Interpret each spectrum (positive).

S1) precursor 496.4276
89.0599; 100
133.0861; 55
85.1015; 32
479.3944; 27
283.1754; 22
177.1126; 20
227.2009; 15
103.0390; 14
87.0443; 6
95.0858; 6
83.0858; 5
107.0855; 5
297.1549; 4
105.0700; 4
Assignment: Fragments with one fitting formula: 133.0861 C6H13O3+, 103.0390 C4H7O3+, 95.0858 C7H11+, 89.0599 C4H9O2+, 87.0443 C4H7O2+, 85.1015 C6H13+, 83.0858 C6H11+. Observed at 6.8 min.

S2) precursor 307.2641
95.0857; 100 (C7H11+)
81.0702; 94 (C6H9+)
109.1014; 48 (C8H13+)
123.1170; 19 (C9H15+)
307.2636; 19 (C20H35O2+ precursor)
135.1171; 17 (C10H15+)
107.0858; 16 (C8H11+)
93.0702; 16 (C7H9+)
121.1015; 15 (C9H13+)
243.2114; 13 (C18H27+)
137.1327; 12 (C10H17+)
173.1330; 12
261.2222; 11 (C18H29O+)
131.0859; 10 (C10H11+)
Assignment: Likely formula C20H34O2 ([M+H]+, ion C20H35O2+). Likely class: Fatty Acyls. (p = 0.97). Observed at 7.0 min.

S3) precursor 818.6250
89.0599; 100 (C4H9O2+)
85.1014; 40 (C6H13+)
133.0861; 29 (C6H13O3+)
117.0911; 28 (C6H13O2+)
87.0443; 19 (C4H7O2+)
177.1126; 12 (C8H17O4+)
257.2480; 11 (C16H33O2+)
97.1014; 8 (C7H13+)
111.1172; 6 (C8H15+)
99.1170; 5 (C7H15+)
301.2751; 5 (C18H37O3+)
83.0859; 5 (C6H11+)
161.1177; 4 (C8H17O3+)
213.2218; 4
Assignment: Likely formula C41H84O14 ([M+NH4]+, ion C41H88NO14+). (p = 0.81). Observed at 7.1 min.
Possible structures for C41H84O14 [M+NH4]+ (probability): CCCCCCCCCCCCCCCOCCOCCOCCOCCOCCOCCOCCOCCOCCOCCOCCOCCOCCO: 0.50; other: 0.50

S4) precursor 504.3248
375.1727; 100 (C21H28O4P+)
319.1100; 48 (C17H20O4P+)
431.2353; 33 (C25H36O4P+)
263.0472; 24 (C13H12O4P+)
487.2984; 21 (C29H44O4P+)
504.3246; 5 (C29H47NO4P+ precursor)
Assignment: [M+NH4]+ of C29H43O4P; best candidate, uncertain: CC(C)(C)c1cc2c(c(C(C)(C)C)c1)OP(=O)(O)Oc1c(cc(C(C)(C)C)cc1C(C)(C)C)C2. (p = 0.63). Observed at 6.9 min.
Possible structures for C29H43O4P [M+NH4]+ (probability): CC(C)(C)c1cc2c(c(C(C)(C)C)c1)OP(=O)(O)Oc1c(cc(C(C)(C)C)cc1C(C)(C)C)C2: 0.63; other: 0.37

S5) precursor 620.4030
89.0600; 100 (C4H9O2+)
133.0863; 41 (C6H13O3+)
523.4216; 37 (C28H59O8+)
85.1014; 17 (C6H13+)
177.1130; 12 (C8H17O4+)
327.2025; 10 (C14H31O8+)
540.4470; 10
285.2797; 6 (C18H37O2+)
97.1015; 6 (C7H13+)
87.0444; 5 (C4H7O2+)
117.0911; 4 (C6H13O2+)
329.3052; 4 (C20H41O3+)
83.0856; 3
523.4973; 3
Assignment: [M+NH4]+ of C28H58O11S; probably CCCCCCCCCCCCCCOCCOCCOCCOCCOCCOCCOCCOS(=O)(=O)O or a near isomer. (p = 0.72). Observed at 6.9 min.
Possible structures for C28H58O11S [M+NH4]+ (probability): CCCCCCCCCCCCCCOCCOCCOCCOCCOCCOCCOCCOS(=O)(=O)O: 0.72; other: 0.28

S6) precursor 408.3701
89.0599; 100
133.0862; 36
195.1230; 34 (C8H19O5+)
391.3421; 32 (C22H47O5+)
85.1014; 28 (C6H13+)
151.0968; 7 (C6H15O4+)
177.1124; 7
107.0707; 6 (C4H11O3+)
142.9388; 6
81.0702; 5 (C6H9+)
367.1918; 5
83.0859; 3
97.1012; 3
87.0443; 3
Assignment: Tentatively 2-[2-[2-(2-tetradecoxyethoxy)ethoxy]ethoxy]ethanol, CCCCCCCCCCCCCCOCCOCCOCCOCCO or a related isomer (C22H46O5, [M+NH4]+). (p = 0.68). Observed at 6.8 min.
Possible structures for C22H46O5 [M+NH4]+ (probability): 2-[2-[2-(2-tetradecoxyethoxy)ethoxy]ethoxy]ethanol, CCCCCCCCCCCCCCOCCOCCOCCOCCO: 0.68; other: 0.32

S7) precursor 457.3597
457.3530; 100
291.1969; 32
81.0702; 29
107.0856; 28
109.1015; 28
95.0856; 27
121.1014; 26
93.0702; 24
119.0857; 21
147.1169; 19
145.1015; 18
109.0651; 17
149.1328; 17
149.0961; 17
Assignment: Fragments with one fitting formula: 149.1328 C11H17+, 147.1169 C11H15+, 145.1015 C11H13+, 121.1014 C9H13+, 119.0857 C9H11+, 109.1015 C8H13+, 109.0651 C7H9O+, 107.0856 C8H11+, 95.0856 C7H11+, 93.0702 C7H9+, 81.0702 C6H9+. Observed at 7.0 min.

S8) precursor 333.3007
89.0599; 100
151.0968; 21 (C6H15O4+)
85.1014; 18 (C6H13+)
133.0861; 14
107.0704; 5 (C4H11O3+)
Assignment: Tentatively 2-[2-(2-tridecoxyethoxy)ethoxy]ethanol, CCCCCCCCCCCCCOCCOCCOCCO or a related isomer (C19H40O4, [M+H]+). (p = 0.62). Observed at 7.0 min.
Possible structures for C19H40O4 [M+H]+ (probability): 2-[2-(2-tridecoxyethoxy)ethoxy]ethanol, CCCCCCCCCCCCCOCCOCCOCCO: 0.62; 2-[2-[2-(11-methyldodecoxy)ethoxy]ethoxy]ethanol, CC(C)CCCCCCCCCCOCCOCCOCCO: 0.04; other: 0.34

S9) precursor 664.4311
89.0599; 100 (C4H9O2+)
133.0862; 53 (C6H13O3+)
567.4478; 40 (C30H63O9+)
664.4221; 26
584.4767; 21
177.1128; 19 (C8H17O4+)
85.1014; 18 (C6H13+)
184.0740; 9
107.0858; 9 (C8H11+)
87.0443; 8 (C4H7O2+)
97.1013; 8 (C7H13+)
329.3068; 7 (C20H41O3+)
117.0911; 7 (C6H13O2+)
95.0857; 7 (C7H11+)
Assignment: Tentatively CCCCCCCCCCCCCCOCCOCCOCCOCCOCCOCCOCCOCCOS(=O)(=O)O or a related isomer (C30H62O12S, [M+NH4]+). (p = 0.67). Observed at 7.0 min.
Possible structures for C30H62O12S [M+NH4]+ (probability): CCCCCCCCCCCCCCOCCOCCOCCOCCOCCOCCOCCOCCOS(=O)(=O)O: 0.67; other: 0.33

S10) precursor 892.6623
89.0599; 100 (C4H9O2+)
133.0862; 37 (C6H13O3+)
85.1014; 16 (C6H13+)
87.0444; 14 (C4H7O2+)
177.1127; 9 (C8H17O4+)
117.0913; 8 (C6H13O2+)
97.1013; 4 (C7H13+)
111.0442; 3
131.0707; 3
83.0860; 3
201.1128; 3
175.0967; 3
285.2799; 2
892.6577; 2 (C44H94NO16+ precursor)
Assignment: Tentatively CCCCCCCCCCCCCCOCCOCCOCCOCCOCCOCCOCCOCCOCCOCCOCCOCCOCCOCCOCCO or a related isomer (C44H90O16, [M+NH4]+). (p = 0.52). Observed at 7.1 min.
Possible structures for C44H90O16 [M+NH4]+ (probability): CCCCCCCCCCCCCCOCCOCCOCCOCCOCCOCCOCCOCCOCCOCCOCCOCCOCCOCCOCCO: 0.33; other: 0.67

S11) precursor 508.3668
279.2325; 100 (C18H31O2+)
81.0702; 89 (C6H9+)
95.0857; 88 (C7H11+)
343.1945; 78
361.2050; 58
109.1014; 44 (C8H13+)
261.2217; 29 (C18H29O+)
135.1170; 26 (C10H15+)
123.1170; 26 (C9H15+)
121.1013; 25 (C9H13+)
93.0700; 23 (C7H9+)
173.1326; 23 (C13H17+)
147.1170; 22 (C11H15+)
325.1841; 21
Assignment: Likely formula C26H50O6S ([M+NH4]+, ion C26H54NO6S+). (p = 0.81). Observed at 6.9 min.

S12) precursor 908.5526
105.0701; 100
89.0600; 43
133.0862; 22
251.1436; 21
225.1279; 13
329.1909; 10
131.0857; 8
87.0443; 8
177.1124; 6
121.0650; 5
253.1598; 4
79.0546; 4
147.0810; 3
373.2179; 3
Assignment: Fragments with one fitting formula: 133.0862 C6H13O3+, 131.0857 C10H11+, 121.0650 C8H9O+, 105.0701 C8H9+, 89.0600 C4H9O2+, 87.0443 C4H7O2+. Observed at 6.8 min.

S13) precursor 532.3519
89.0599; 100 (C4H9O2+)
435.3687; 80 (C24H51O6+)
133.0862; 52 (C6H13O3+)
239.1493; 26 (C10H23O6+)
85.1015; 18 (C6H13+)
177.1121; 9 (C8H17O4+)
97.1015; 7 (C7H13+)
83.0858; 6 (C6H11+)
151.0972; 5 (C6H15O4+)
375.1745; 4
81.0703; 4 (C6H9+)
285.2795; 4 (C18H37O2+)
109.1012; 4
95.0857; 4
Assignment: Tentatively CCCCCCCCCCCCCCOCCOCCOCCOCCOCCOS(=O)(=O)O or a related isomer (C24H50O9S, [M+NH4]+). (p = 0.56). Observed at 6.9 min.
Possible structures for C24H50O9S [M+NH4]+ (probability): CCCCCCCCCCCCCCOCCOCCOCCOCCOCCOS(=O)(=O)O: 0.56; other: 0.44

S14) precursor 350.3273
89.0599; 100
151.0968; 39 (C6H15O4+)
133.0862; 18
85.1014; 16 (C6H13+)
333.3003; 11 (C19H41O4+)
107.0706; 5 (C4H11O3+)
97.1016; 2
Assignment: Tentatively 2-[2-(2-tridecoxyethoxy)ethoxy]ethanol, CCCCCCCCCCCCCOCCOCCOCCO or a related isomer (C19H40O4, [M+NH4]+). (p = 0.55). Observed at 7.0 min.
Possible structures for C19H40O4 [M+NH4]+ (probability): 2-[2-(2-tridecoxyethoxy)ethoxy]ethanol, CCCCCCCCCCCCCOCCOCCOCCO: 0.55; 2-[2-[2-(11-methyldodecoxy)ethoxy]ethoxy]ethanol, CC(C)CCCCCCCCCCOCCOCCOCCO: 0.07; other: 0.38

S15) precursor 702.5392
89.0599; 100 (C4H9O2+)
133.0861; 48 (C6H13O3+)
85.1014; 16 (C6H13+)
177.1125; 15 (C8H17O4+)
87.0443; 10 (C4H7O2+)
117.0911; 9 (C6H13O2+)
271.2634; 6 (C17H35O2+)
685.5113; 5 (C35H73O12+)
702.5480; 5
97.1014; 4 (C7H13+)
315.2901; 3
83.0858; 3
111.1168; 3
221.1389; 3
Assignment: Likely formula C35H72O12 ([M+NH4]+, ion C35H76NO12+). Likely class: Organooxygen compounds. (p = 0.80). Observed at 6.8 min.
Possible structures for C35H72O12 [M+NH4]+ (probability): CCCCCCCCCCCCCOCCOCCOCCOCCOCCOCCOCCOCCOCCOCCOCCO: 0.47; CC(C)CCCCCCCCCCOCCOCCOCCOCCOCCOCCOCCOCCOCCOCCOCCO: 0.04; other: 0.49

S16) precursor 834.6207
89.0599; 100 (C4H9O2+)
133.0862; 44 (C6H13O3+)
85.1015; 17 (C6H13+)
87.0443; 13 (C4H7O2+)
177.1125; 12 (C8H17O4+)
117.0913; 9 (C6H13O2+)
184.0737; 9
97.1014; 5 (C7H13+)
131.0707; 4 (C6H11O3+)
271.2631; 4 (C17H35O2+)
83.0859; 3
105.0703; 3
817.5903; 3
175.0968; 2
Assignment: Tentatively CCCCCCCCCCCCCOCCOCCOCCOCCOCCOCCOCCOCCOCCOCCOCCOCCOCCOCCO or a related isomer (C41H84O15, [M+NH4]+). Likely class: Organooxygen compounds. (p = 0.51). Observed at 6.8 min.
Possible structures for C41H84O15 [M+NH4]+ (probability): CCCCCCCCCCCCCOCCOCCOCCOCCOCCOCCOCCOCCOCCOCCOCCOCCOCCOCCO: 0.37; CC(C)CCCCCCCCCCOCCOCCOCCOCCOCCOCCOCCOCCOCCOCCOCCOCCOCCOCCO: 0.05; other: 0.58

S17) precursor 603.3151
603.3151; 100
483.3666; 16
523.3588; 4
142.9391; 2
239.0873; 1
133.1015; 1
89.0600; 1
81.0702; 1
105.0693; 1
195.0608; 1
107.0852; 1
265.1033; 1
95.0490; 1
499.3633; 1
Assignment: Losses from the precursor: SO3 to 523.3588. Fragments with one fitting formula: 133.1015 C10H13+, 107.0852 C8H11+, 105.0693 C8H9+, 89.0600 C4H9O2+, 81.0702 C6H9+. Observed at 6.9 min.

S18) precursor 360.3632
119.0858; 100 (C9H11+)
360.3632; 31 (C25H46N+ precursor)
240.2690; 12 (C16H34N+)
91.0544; 5 (C7H7+)
242.2842; 3
117.0701; 2
Assignment: Tentatively (4-ethylphenyl)methyl-dimethyl-tetradecylazanium, CCCCCCCCCCCCCC[N+](C)(C)Cc1ccc(CC)cc1 or a related isomer (C25H46N, [M]+). (p = 0.62). Observed at 7.0 min.
Possible structures for C25H46N [M]+ (probability): (4-ethylphenyl)methyl-dimethyl-tetradecylazanium, CCCCCCCCCCCCCC[N+](C)(C)Cc1ccc(CC)cc1: 0.62; other: 0.38

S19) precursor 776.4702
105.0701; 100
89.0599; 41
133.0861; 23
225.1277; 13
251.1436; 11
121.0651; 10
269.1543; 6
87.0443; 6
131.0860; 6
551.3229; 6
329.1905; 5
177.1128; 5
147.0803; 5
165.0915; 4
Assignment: Fragments with one fitting formula: 133.0861 C6H13O3+, 131.0860 C10H11+, 121.0651 C8H9O+, 105.0701 C8H9+, 89.0599 C4H9O2+, 87.0443 C4H7O2+. Observed at 6.8 min.

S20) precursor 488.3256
89.0599; 100 (C4H9O2+)
391.3426; 94 (C22H47O5+)
133.0862; 44 (C6H13O3+)
195.1230; 35 (C8H19O5+)
85.1014; 18 (C6H13+)
177.1122; 9 (C8H17O4+)
107.0705; 6 (C4H11O3+)
151.0968; 5 (C6H15O4+)
285.2789; 3
97.1014; 3
83.0858; 3
111.1172; 2
Assignment: [M+NH4]+ of C22H46O8S; probably CCCCCCCCCCCCCCOCCOCCOCCOCCOS(=O)(=O)O or a near isomer. (p = 0.74). Observed at 6.8 min.
Possible structures for C22H46O8S [M+NH4]+ (probability): CCCCCCCCCCCCCCOCCOCCOCCOCCOS(=O)(=O)O: 0.74; other: 0.26

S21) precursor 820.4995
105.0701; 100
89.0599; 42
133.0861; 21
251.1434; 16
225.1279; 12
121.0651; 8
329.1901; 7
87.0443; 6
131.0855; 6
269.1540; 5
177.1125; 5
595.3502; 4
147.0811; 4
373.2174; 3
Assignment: Fragments with one fitting formula: 133.0861 C6H13O3+, 131.0855 C10H11+, 121.0651 C8H9O+, 105.0701 C8H9+, 89.0599 C4H9O2+, 87.0443 C4H7O2+. Observed at 6.8 min.

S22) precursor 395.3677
395.3678; 100 (C29H47+ precursor)
159.1172; 55 (C12H15+)
81.0702; 55 (C6H9+)
145.1015; 54 (C11H13+)
95.0857; 41 (C7H11+)
133.1014; 37 (C10H13+)
147.1170; 36 (C11H15+)
109.1015; 25 (C8H13+)
107.0858; 25 (C8H11+)
105.0702; 22 (C8H9+)
131.0859; 20 (C10H11+)
173.1329; 19 (C13H17+)
93.0702; 18 (C7H9+)
135.1173; 18 (C10H15+)
Assignment: Likely formula C29H50O2 ([M+H-2H2O]+, ion C29H47+). Likely class: Steroids and steroid derivatives. (p = 0.85). Observed at 7.1 min.

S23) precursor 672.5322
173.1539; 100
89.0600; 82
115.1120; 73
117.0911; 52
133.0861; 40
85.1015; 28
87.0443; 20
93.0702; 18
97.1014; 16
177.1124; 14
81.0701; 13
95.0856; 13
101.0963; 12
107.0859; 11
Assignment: Fragments with one fitting formula: 173.1539 C10H21O2+, 133.0861 C6H13O3+, 117.0911 C6H13O2+, 115.1120 C7H15O+, 107.0859 C8H11+, 101.0963 C6H13O+, 97.1014 C7H13+, 95.0856 C7H11+, 93.0702 C7H9+, 89.0600 C4H9O2+, 87.0443 C4H7O2+, 85.1015 C6H13+, 81.0701 C6H9+. Observed at 6.8 min.

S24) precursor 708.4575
89.0600; 100 (C4H9O2+)
133.0862; 49 (C6H13O3+)
611.4749; 25 (C32H67O10+)
628.5006; 19
85.1014; 19 (C6H13+)
177.1125; 15 (C8H17O4+)
87.0443; 8 (C4H7O2+)
285.2791; 6 (C18H37O2+)
97.1014; 6 (C7H13+)
83.0858; 6 (C6H11+)
117.0912; 5 (C6H13O2+)
149.0968; 5 (C10H13O+)
125.0963; 5 (C8H13O+)
95.0855; 4 (C7H11+)
Assignment: Tentatively CCCCCCCCCCCCCCOCCOCCOCCOCCOCCOCCOCCOCCOCCOS(=O)(=O)O or a related isomer (C32H66O13S, [M+NH4]+). (p = 0.57). Observed at 7.0 min.
Possible structures for C32H66O13S [M+NH4]+ (probability): CCCCCCCCCCCCCCOCCOCCOCCOCCOCCOCCOCCOCCOCCOS(=O)(=O)O: 0.57; other: 0.43

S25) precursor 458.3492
97.0650; 100 (C6H9O+)
125.0598; 90 (C7H9O2+)
95.0857; 86 (C7H11+)
109.1014; 65 (C8H13+)
263.2377; 63 (C18H31O+)
81.0702; 63 (C6H9+)
143.0704; 57 (C7H11O3+)
245.2258; 47 (C18H29+)
83.0856; 40 (C6H11+)
123.1171; 39 (C9H15+)
97.1013; 32 (C7H13+)
93.0702; 30 (C7H9+)
147.1172; 29 (C11H15+)
107.0858; 28 (C8H11+)
Assignment: Likely formula C25H44O6 ([M+NH4]+, ion C25H48NO6+). (p = 0.81). Observed at 6.9 min.

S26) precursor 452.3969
89.0599; 100
133.0861; 49
435.3689; 26 (C24H51O6+)
85.1014; 22 (C6H13+)
239.1492; 20 (C10H23O6+)
177.1126; 10
227.2010; 4 (C14H27O2+)
97.1011; 4
151.0970; 3
83.0857; 3
87.0441; 3
195.1232; 2
285.2797; 2
Assignment: [M+NH4]+ of C24H50O6; probably CCCCCCCCCCCCCCOCCOCCOCCOCCOCCO or a near isomer. (p = 0.73). Observed at 6.9 min.
Possible structures for C24H50O6 [M+NH4]+ (probability): CCCCCCCCCCCCCCOCCOCCOCCOCCOCCO: 0.73; other: 0.27

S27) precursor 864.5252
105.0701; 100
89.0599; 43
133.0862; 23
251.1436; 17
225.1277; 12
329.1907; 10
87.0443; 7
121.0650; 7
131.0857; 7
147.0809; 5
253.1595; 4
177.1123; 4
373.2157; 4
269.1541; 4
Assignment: Fragments with one fitting formula: 133.0862 C6H13O3+, 131.0857 C10H11+, 121.0650 C8H9O+, 105.0701 C8H9+, 89.0599 C4H9O2+, 87.0443 C4H7O2+. Observed at 6.8 min.

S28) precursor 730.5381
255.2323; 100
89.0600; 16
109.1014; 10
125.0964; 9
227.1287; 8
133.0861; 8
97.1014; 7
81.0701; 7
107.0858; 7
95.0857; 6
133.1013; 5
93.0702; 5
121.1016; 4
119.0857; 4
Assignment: Ranked ion formulas (unconfirmed): C40H77NO8P+ (score 0.59, explains 100%); C42H72N3O7+ (score 0.09, explains 100%). If right, neutral C40H76NO8P, [M+H]+. Under C40H77NO8P+: assigned ions: 255.2323 C16H31O2+, 227.1287 C12H19O4+, 133.1013 C10H13+, 125.0964 C8H13O+, 121.1016 C9H13+, 119.0857 C9H11+, 109.1014 C8H13+, 107.0858 C8H11+, 97.1014 C7H13+, 95.0857 C7H11+, 93.0702 C7H9+, 81.0701 C6H9+. Observed at 6.9 min.

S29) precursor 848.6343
89.0599; 100 (C4H9O2+)
133.0862; 41 (C6H13O3+)
85.1014; 18 (C6H13+)
87.0443; 17 (C4H7O2+)
177.1124; 9 (C8H17O4+)
117.0912; 8 (C6H13O2+)
97.1012; 5 (C7H13+)
848.6463; 4
285.2809; 3
131.0705; 3
83.0858; 3
111.1171; 2
221.1391; 2
831.6080; 2
Assignment: Likely formula C42H86O15 ([M+NH4]+, ion C42H90NO15+). Likely class: Organooxygen compounds. (p = 0.79). Observed at 7.1 min.
Possible structures for C42H86O15 [M+NH4]+ (probability): CCCCCCCCCCCCCCOCCOCCOCCOCCOCCOCCOCCOCCOCCOCCOCCOCCOCCOCCO: 0.47; other: 0.53

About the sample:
Organism listed for the study: Homo sapiens
Instrument: Q Exactive
Study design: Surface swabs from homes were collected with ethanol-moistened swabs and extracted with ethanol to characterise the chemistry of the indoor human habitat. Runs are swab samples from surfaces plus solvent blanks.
Setting: house
Extract: ethanol
Material: surface swab
Project: Homechem LCMS data
